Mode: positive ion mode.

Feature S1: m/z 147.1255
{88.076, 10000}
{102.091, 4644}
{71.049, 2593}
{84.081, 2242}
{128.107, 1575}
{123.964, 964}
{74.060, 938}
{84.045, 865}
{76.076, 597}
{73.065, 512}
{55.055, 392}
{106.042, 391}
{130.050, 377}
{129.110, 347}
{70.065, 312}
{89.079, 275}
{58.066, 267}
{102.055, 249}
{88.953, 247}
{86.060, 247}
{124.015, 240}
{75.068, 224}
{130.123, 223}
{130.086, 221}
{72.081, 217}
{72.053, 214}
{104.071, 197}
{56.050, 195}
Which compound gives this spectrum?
Fragments with one fitting formula: 102.091 C5H12NO+, 88.076 C4H10NO+, 76.076 C3H10NO+, 74.060 C3H8NO+, 73.065 C4H9O+. Formula: undetermined. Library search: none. Observed at 35 s.

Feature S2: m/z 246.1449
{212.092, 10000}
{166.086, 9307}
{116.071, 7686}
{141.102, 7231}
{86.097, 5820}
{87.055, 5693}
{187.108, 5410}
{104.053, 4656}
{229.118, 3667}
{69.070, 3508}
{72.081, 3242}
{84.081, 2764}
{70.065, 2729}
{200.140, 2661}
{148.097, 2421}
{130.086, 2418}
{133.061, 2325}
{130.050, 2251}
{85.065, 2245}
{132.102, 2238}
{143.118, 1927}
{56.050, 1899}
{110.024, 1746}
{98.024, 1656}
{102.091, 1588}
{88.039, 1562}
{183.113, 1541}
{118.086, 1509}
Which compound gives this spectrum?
C10H20N3O4+; most likely C10H19N3O4 as [M+H]+. No structure assigned. Likely class: Carboxylic acids and derivatives. Observed at 31 s.
Possible structures for C10H19N3O4 [M+H]+ (probability): Asparaginyl-Isoleucine, CCC(C)C(NC(=O)C(N)CC(N)=O)C(=O)O, p=0.18 | Asn-Leu, CC(C)CC(NC(=O)C(N)CC(N)=O)C(=O)O, p=0.04 | something else, p=0.78
Annotated peaks: 56.050 C3H6N+ | 69.070 C5H9+ | 70.065 C4H8N+ | 72.081 C4H10N+ | 84.081 C5H10N+ | 85.065 C5H9O+ | 86.097 C5H12N+ | 87.055 C3H7N2O+ | 88.039 C3H6NO2+ | 98.024 C4H4NO2+ | 102.091 C5H12NO+ | 110.024 C5H4NO2+ | 116.071 C5H10NO2+ | 118.086 C5H12NO2+ | 130.050 C5H8NO3+ | 130.086 C6H12NO2+ | 132.102 C6H14NO2+ | 133.061 C4H9N2O3+ | 141.102 C7H13N2O+ | 143.118 C7H15N2O+ | 148.097 C6H14NO3+ loss of C4H6N2O | 166.086 C9H12NO2+ loss of CH8N2O2 | 183.113 C9H15N2O2+ loss of CH5NO2 | 187.108 C8H15N2O3+ loss of C2H5NO | 200.140 C9H18N3O2+ loss of CH2O2 | 229.118 C10H17N2O4+ loss of NH3

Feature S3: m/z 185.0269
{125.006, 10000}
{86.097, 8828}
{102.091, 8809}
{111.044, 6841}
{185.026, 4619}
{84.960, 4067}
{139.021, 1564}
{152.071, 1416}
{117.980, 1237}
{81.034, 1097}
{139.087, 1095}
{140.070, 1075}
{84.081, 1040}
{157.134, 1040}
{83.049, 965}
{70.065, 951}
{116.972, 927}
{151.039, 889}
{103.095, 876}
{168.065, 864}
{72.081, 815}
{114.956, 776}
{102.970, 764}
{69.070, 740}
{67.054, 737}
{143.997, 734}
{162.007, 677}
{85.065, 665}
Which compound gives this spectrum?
Neutral losses: CH2O2 to 139.021, C2H4O2 to 125.006. Fragments with one fitting formula: 111.044 C6H7O2+, 83.049 C5H7O+, 81.034 C5H5O+, 67.054 C5H7+. Formula: undetermined. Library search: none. Observed at 36 s.

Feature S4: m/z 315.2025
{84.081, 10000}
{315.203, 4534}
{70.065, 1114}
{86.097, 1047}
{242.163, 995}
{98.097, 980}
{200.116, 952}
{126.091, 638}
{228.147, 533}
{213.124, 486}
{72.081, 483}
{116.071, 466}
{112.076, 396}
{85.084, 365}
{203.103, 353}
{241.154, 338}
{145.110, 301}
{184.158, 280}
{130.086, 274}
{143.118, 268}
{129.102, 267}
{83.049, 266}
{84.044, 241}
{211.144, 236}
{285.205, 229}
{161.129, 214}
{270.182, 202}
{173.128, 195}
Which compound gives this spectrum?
Fragments with one fitting formula: 126.091 C7H12NO+, 98.097 C6H12N+, 86.097 C5H12N+, 84.081 C5H10N+, 70.065 C4H8N+. Often a marker: 84.081 (lysine or pipecolate immonium); isomers are possible. Tentative formulas, best first: C14H27N4O4+ 0.28. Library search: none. Observed at 36 s.

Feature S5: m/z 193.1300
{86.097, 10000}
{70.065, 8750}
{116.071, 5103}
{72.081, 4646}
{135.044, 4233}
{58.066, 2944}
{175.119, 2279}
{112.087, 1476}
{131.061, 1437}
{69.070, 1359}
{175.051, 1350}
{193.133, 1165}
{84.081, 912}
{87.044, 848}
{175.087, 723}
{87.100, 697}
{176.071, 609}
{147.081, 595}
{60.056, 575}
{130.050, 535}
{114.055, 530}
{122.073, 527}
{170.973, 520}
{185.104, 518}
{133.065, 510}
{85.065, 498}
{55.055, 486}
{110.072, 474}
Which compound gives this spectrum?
Ion formula probably C6H17N4O3+. This ion alone may not settle the call. Observed at 31 s.
Annotated peaks: 55.055 C4H7+ | 58.066 C3H8N+ | 70.065 C4H8N+ | 72.081 C4H10N+ | 84.081 C5H10N+ | 86.097 C5H12N+ | 87.044 C4H7O2+ | 110.072 C5H8N3+ loss of CH9NO3 | 112.087 C5H10N3+ loss of CH7NO3 | 114.055 C5H8NO2+ loss of CH9N3O | 116.071 C5H10NO2+ loss of CH7N3O | 175.119 C6H15N4O2+ loss of H2O

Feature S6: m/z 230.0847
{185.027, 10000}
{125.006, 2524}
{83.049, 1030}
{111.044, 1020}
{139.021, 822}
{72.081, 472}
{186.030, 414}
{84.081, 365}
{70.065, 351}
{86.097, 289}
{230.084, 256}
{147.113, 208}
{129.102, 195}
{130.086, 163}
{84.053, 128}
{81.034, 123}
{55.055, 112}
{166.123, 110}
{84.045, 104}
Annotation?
Ion formula probably C10H16NO3S+. Observed at 35 s.
Annotated peaks: 72.081 C4H10N+ | 83.049 C5H7O+ | 111.044 C6H7O2+ | 125.006 C6H5OS+ | 139.021 C7H7OS+ loss of C3H9NO2 | 185.027 C8H9O3S+ loss of C2H7N | 230.084 precursor

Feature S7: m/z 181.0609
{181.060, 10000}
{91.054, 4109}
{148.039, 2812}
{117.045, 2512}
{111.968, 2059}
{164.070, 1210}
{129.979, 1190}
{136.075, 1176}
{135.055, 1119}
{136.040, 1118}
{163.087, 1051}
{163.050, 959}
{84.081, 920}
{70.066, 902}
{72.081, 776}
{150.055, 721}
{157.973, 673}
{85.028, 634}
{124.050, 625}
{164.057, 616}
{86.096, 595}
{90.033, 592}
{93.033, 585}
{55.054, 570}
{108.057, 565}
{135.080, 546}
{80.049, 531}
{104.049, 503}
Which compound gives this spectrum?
The ion is C8H9N2O3+. Possibly formed in the source. Observed at 36 s.

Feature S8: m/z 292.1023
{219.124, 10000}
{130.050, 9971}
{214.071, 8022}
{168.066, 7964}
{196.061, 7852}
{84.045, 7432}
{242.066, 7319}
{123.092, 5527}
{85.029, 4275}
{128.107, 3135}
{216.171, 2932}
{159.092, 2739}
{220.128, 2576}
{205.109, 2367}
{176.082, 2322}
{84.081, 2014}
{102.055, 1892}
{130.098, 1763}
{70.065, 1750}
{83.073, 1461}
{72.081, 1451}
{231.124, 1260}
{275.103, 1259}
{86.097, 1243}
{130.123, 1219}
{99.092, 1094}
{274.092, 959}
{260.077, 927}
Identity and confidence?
C11H18NO8+; most likely C11H17NO8 as [M+H]+. No structure assigned. Observed at 35 s.
Annotated peaks: 70.065 C4H8N+ | 72.081 C4H10N+ | 84.045 C4H6NO+ | 84.081 C5H10N+ | 85.029 C4H5O2+ | 86.097 C5H12N+ | 102.055 C4H8NO2+ | 128.107 C7H14NO+ | 130.050 C5H8NO3+ | 130.123 C7H16NO+ | 168.066 C8H10NO3+ | 196.061 C9H10NO4+ loss of C2H8O4 | 214.071 C9H12NO5+ loss of C2H6O3 | 242.066 C10H12NO6+ loss of CH6O2 | 260.077 C10H14NO7+ loss of CH4O | 274.092 C11H16NO7+ loss of H2O

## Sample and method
Source given for the study: environmental samples
Acquired on: Q Exactive
Preparation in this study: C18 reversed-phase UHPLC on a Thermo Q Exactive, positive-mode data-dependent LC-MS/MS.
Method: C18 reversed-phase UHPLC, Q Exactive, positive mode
Dataset: EMP 500 Metabolomics
